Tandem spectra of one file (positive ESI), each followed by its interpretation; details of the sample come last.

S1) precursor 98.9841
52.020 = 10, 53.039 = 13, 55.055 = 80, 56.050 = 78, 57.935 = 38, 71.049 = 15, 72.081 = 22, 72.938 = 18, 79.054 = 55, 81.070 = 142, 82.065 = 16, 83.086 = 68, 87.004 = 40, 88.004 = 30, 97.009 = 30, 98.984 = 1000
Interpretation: The ion is H4O4P+. May be an in-source fragment. The spectrum may be mixed. Observed at 8.5 min. CE 30.

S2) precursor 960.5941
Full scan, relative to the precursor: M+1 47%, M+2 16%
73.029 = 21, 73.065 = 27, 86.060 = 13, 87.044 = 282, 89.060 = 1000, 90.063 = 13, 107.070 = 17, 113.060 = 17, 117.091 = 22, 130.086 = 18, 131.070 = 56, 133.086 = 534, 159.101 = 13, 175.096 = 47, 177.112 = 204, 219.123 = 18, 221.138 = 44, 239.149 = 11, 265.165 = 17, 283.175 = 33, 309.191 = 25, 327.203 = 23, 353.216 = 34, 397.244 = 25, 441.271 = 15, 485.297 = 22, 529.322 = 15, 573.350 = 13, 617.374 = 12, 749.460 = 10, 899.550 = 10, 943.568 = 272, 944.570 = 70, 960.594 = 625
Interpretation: [M+NH4]+ of C42H86O22, probably OCCOCCOCCOCCOCCOCCOCCOCCOCCOCCOCCOCCOCCOCCOCCOCCOCCOCCOCCOCCOCCO. Class: Organooxygen compounds. Observed at 8.5 min. CE 30.
Annotated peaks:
- 87.044 C4H7O2+
- 89.060 C4H9O2+ (*CCOCCO)
- 131.070 C6H11O3+
- 175.096 C8H15O4+
- 177.112 C8H17O4+ (*CCOCCOCCOCCO)
- 221.138 C10H21O5+ (*CCOCCOCCOCCOCCO)
- 943.568 C42H87O22+ (NH3 lost)
- 960.594 C42H90NO22+ precursor
Possible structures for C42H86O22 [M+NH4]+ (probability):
- OCCOCCOCCOCCOCCOCCOCCOCCOCCOCCOCCOCCOCCOCCOCCOCCOCCOCCOCCOCCOCCO, p=0.75
- none of these, p=0.25

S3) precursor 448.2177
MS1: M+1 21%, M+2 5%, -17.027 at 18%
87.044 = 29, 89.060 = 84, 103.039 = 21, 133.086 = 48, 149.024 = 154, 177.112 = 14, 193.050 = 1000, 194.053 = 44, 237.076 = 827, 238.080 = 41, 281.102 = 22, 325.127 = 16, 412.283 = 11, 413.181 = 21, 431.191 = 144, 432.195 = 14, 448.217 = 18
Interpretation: [M+NH4]+ of C20H30O10; a weak lead is O=C(OCCOCCOCCO)c1ccc(C(=O)OCCOCCOCCO)cc1 or something close to it. Class: Benzene and substituted derivatives. Observed at 8.5 min. CE 30.
Annotated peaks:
- 89.060 C4H9O2+
- 149.024 C8H5O3+
- 193.050 C10H9O4+
- 237.076 C12H13O5+
- 431.191 C20H31O10+ (NH3 lost)
- 448.217 C20H34NO10+ precursor
Possible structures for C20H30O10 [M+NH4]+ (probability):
- O=C(OCCOCCOCCO)c1ccc(C(=O)OCCOCCOCCO)cc1, p=0.18
- O=C(OCCOCCOCCO)c1ccccc1C(=O)OCCOCCOCCO, p=0.15
- none of these, p=0.67

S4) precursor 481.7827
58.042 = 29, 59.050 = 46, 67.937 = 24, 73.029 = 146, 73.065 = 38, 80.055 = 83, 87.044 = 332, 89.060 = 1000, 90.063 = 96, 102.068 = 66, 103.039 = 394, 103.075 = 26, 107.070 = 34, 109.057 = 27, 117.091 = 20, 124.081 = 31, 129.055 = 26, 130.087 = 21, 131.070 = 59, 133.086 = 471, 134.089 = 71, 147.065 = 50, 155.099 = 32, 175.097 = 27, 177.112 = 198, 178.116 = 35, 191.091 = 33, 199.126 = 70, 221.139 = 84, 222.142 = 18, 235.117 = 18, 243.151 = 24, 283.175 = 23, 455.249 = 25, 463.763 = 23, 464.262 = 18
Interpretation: Low-mass fragments fit 131.070 C6H11O3+, 103.039 C4H7O3+, 89.060 C4H9O2+, 87.044 C4H7O2+, 73.029 C3H5O2+. Possible markers: 89.060 (polyethylene glycol unit). The spectrum may be mixed. Observed at 8.5 min. CE 30.

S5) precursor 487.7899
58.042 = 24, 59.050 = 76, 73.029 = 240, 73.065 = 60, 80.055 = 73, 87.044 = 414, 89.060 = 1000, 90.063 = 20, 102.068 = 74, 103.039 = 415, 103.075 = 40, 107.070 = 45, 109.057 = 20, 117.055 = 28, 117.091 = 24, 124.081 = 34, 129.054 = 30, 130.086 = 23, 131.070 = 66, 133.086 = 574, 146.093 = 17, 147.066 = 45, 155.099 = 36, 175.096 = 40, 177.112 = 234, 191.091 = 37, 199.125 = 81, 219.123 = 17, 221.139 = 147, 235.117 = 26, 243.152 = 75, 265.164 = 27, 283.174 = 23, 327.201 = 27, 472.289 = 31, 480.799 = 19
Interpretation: Likely multiply charged ion. Another ion of the same compound would help confirm this. The spectrum may be mixed. Observed at 8.5 min. CE 30.

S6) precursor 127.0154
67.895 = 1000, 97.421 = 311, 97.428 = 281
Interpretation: Tentative composition C2H8O4P+. A better scan would help confirm this. Much of the strong signal is not assigned to this ion. The spectrum may be mixed. Observed at 8.5 min. CE 30.

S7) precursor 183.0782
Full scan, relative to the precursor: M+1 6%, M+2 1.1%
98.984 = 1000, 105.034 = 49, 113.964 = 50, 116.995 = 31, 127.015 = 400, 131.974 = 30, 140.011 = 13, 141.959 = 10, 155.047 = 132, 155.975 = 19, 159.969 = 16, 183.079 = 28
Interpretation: Likely Triethyl phosphate, CCOP(=O)(OCC)OCC or a close isomer (C6H15O4P, [M+H]+). Class: Organic phosphoric acids and derivatives. Observed at 8.5 min. CE 30.
Annotated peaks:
- 98.984 H4O4P+ (C6H12 lost)
- 127.015 C2H8O4P+ (C4H8 lost)
- 155.047 C4H12O4P+ (C2H4 lost)
- 183.079 C6H16O4P+ precursor
Possible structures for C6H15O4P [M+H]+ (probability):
- Triethyl phosphate, CCOP(=O)(OCC)OCC, p=0.49
- none of these, p=0.51

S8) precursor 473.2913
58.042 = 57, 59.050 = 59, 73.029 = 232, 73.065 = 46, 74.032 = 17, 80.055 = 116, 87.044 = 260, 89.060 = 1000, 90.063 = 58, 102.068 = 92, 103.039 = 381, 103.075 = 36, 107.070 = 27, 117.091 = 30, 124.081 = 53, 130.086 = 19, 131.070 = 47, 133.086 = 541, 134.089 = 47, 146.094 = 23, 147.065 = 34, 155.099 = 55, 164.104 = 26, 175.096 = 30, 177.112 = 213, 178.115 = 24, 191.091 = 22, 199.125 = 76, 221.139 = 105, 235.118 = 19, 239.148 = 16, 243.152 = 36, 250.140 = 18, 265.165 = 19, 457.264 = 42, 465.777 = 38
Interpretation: Low-mass fragments fit 103.039 C4H7O3+, 89.060 C4H9O2+, 87.044 C4H7O2+, 73.029 C3H5O2+, 59.050 C3H7O+. Possible markers: 89.060 (polyethylene glycol unit). The spectrum may be mixed. Observed at 8.5 min. CE 30.

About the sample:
Instrument: Thermo Scientific Q Exactive Plus
